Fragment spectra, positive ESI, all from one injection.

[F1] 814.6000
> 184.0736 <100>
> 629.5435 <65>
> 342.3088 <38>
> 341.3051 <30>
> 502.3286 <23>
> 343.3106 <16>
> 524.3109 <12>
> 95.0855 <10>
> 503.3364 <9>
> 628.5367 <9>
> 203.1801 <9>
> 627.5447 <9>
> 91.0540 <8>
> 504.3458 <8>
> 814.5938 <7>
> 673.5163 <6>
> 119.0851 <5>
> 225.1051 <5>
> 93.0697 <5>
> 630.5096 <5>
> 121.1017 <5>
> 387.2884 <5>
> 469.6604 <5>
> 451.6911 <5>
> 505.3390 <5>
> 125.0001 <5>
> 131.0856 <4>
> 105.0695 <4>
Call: Small ions: 119.0851 C9H11+, 95.0855 C7H11+, 93.0697 C7H9+, 91.0540 C7H7+. Observed at 1061 s.

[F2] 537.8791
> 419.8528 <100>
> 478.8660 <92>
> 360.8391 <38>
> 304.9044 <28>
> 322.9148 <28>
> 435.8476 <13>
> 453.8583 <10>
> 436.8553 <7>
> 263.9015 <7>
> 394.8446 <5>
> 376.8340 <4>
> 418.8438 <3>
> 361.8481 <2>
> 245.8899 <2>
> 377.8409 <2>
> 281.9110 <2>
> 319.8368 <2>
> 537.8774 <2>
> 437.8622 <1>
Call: Likely inorganic or metal-containing ion. Estimated probability 0.80. Observed at 1066 s.

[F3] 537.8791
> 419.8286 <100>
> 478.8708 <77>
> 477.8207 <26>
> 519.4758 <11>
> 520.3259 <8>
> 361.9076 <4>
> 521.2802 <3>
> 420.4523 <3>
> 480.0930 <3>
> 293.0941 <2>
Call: Likely inorganic or metal-containing ion. Estimated probability 0.65. Observed at 1066 s.

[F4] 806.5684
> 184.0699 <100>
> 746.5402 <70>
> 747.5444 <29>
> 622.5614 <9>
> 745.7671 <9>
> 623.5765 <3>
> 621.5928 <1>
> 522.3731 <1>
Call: Ion formula C46H81NO8P+; adduct and structure open. This scan alone may not settle the call. Observed at 1074 s.

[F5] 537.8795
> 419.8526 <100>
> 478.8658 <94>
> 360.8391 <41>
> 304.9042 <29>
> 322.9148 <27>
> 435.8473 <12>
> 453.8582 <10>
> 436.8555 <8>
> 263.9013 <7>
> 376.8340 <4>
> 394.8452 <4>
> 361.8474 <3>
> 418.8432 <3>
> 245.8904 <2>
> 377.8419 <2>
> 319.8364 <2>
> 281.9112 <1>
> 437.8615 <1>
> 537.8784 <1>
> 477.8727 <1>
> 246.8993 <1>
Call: Likely inorganic or metal-containing ion. Estimated probability 0.80. Observed at 1079 s.

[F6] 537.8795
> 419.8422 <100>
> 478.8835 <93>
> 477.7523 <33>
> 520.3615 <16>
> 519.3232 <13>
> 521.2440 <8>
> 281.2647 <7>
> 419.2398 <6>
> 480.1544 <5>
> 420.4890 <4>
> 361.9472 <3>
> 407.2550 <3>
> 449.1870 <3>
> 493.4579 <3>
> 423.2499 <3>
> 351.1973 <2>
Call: Likely inorganic or metal-containing ion. This scan alone may not settle the call. Estimated probability 0.78. Observed at 1080 s.

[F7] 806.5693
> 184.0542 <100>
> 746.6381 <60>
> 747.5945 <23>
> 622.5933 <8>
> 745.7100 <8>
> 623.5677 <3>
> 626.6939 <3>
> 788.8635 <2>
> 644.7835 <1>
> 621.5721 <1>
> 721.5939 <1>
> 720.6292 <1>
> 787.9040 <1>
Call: Tentative composition C46H81NO8P+. This scan alone may not settle the call. Much of the strong signal is not assigned to this ion. Observed at 1089 s.

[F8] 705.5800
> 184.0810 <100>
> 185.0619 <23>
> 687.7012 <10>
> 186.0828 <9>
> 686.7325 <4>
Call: Tentative composition C40H82O7P+. This scan alone may not settle the call. Much of the strong signal is not assigned to this ion. Observed at 1098 s.

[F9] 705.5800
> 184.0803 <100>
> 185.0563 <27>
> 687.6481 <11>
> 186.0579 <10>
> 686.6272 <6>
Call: Tentative composition C40H82O7P+. This scan alone may not settle the call. Much of the strong signal is not assigned to this ion. Observed at 1108 s.

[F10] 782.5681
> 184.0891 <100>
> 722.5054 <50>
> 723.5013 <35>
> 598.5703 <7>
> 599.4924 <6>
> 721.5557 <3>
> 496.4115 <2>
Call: A weak lead: PC 36:4, C44H80NO8P, [M+H]+. This scan alone may not settle the call. Estimated probability 0.65. Observed at 1142 s.

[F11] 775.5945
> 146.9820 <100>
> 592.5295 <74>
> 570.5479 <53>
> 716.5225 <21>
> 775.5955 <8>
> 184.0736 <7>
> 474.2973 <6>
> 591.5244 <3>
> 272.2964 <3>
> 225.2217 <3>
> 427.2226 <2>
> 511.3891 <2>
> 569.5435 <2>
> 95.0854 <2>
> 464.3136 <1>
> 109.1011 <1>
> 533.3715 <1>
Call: Tentative composition C42H84N2O8P+. This scan alone may not settle the call. Estimated probability 0.78. Observed at 1170 s.
Fragment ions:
775.5955 = precursor
716.5225 = C39H75NO8P+ (C3H9N lost)
592.5295 = C37H70NO4+ (C5H14NO4P lost)
570.5479 = C35H72NO4+
474.2973 = C24H45NO6P+
184.0736 = C5H15NO4P+

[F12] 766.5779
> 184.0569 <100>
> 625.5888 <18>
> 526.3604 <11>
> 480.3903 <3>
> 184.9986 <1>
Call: Tentative composition C44H81NO7P+. This scan alone may not settle the call. Observed at 1183 s.

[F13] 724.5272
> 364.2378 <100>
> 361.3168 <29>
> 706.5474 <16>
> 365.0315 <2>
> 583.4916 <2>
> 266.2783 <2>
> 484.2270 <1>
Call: Tentative composition C41H75NO7P+. Likely class: Glycerophospholipids. This scan alone may not settle the call. Estimated probability 0.82. Observed at 1217 s.

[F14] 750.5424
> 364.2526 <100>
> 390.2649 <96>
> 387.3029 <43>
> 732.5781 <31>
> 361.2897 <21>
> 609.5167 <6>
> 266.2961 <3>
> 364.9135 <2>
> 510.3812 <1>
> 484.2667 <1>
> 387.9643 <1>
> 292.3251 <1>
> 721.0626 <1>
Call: Probably PE O-38:6, C43H76NO7P, as [M+H]+. Estimated probability 0.78. Observed at 1223 s.
Fragment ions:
390.2649 = C23H36NO4+
387.3029 = C22H44O3P+
361.2897 = C27H37+

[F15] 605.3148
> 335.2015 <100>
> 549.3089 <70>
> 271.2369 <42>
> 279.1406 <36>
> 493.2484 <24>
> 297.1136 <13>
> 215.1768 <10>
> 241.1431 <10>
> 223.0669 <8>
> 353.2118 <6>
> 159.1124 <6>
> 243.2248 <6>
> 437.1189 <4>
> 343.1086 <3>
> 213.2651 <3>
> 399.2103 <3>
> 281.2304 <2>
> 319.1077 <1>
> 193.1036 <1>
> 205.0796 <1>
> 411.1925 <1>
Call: Ion formula C33H51O6P2+; adduct and structure open. This scan alone may not settle the call. Observed at 1228 s.

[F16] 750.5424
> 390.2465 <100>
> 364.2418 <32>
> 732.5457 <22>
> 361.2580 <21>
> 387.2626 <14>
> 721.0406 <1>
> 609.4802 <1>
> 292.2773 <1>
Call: Ion formula C43H77NO7P+; adduct and structure open. This scan alone may not settle the call. Estimated probability 0.92. Observed at 1232 s.

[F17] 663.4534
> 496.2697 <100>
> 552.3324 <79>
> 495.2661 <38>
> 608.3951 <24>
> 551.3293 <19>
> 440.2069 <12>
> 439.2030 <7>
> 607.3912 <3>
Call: [M+H]+ of C42H63O4P, probably Tris(2,4-di-tert-butylphenyl)phosphate, CC(C)(C)c1ccc(OP(=O)(Oc2ccc(C(C)(C)C)cc2C(C)(C)C)Oc2ccc(C(C)(C)C)cc2C(C)(C)C)c(C(C)(C)C)c1. Observed at 1274 s.

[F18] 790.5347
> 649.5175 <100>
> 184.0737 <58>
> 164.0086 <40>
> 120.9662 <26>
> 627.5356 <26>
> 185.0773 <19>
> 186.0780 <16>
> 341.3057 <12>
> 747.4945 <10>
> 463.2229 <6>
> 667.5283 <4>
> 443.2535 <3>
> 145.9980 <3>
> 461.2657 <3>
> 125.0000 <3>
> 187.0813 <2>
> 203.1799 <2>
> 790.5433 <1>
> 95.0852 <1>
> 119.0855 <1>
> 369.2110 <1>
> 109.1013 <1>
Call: Tentative composition C43H78NNaO8P+. This scan alone may not settle the call. Estimated probability 0.70. Observed at 1274 s.
Fragment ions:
790.5433 = precursor
747.4945 = C41H73NaO8P+ (C2H5N lost)
627.5356 = C41H71O4+ (C2H7NNaO4P lost)
463.2229 = C23H37NaO6P+
341.3057 = C21H41O3+
164.0086 = C2H8NNaO4P+

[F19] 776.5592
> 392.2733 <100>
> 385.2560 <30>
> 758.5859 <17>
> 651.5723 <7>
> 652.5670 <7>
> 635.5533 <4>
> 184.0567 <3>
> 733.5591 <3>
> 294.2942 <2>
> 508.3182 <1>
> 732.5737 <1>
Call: Ion formula C45H79NO7P+; adduct and structure open. This scan alone may not settle the call. Observed at 1303 s.

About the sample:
Organism: Homo sapiens
Instrument: LTQ Velos ETD
Material: blood plasma
Clinical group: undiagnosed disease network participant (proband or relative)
Method: LC-MS/MS lipidomics, positive mode
Dataset: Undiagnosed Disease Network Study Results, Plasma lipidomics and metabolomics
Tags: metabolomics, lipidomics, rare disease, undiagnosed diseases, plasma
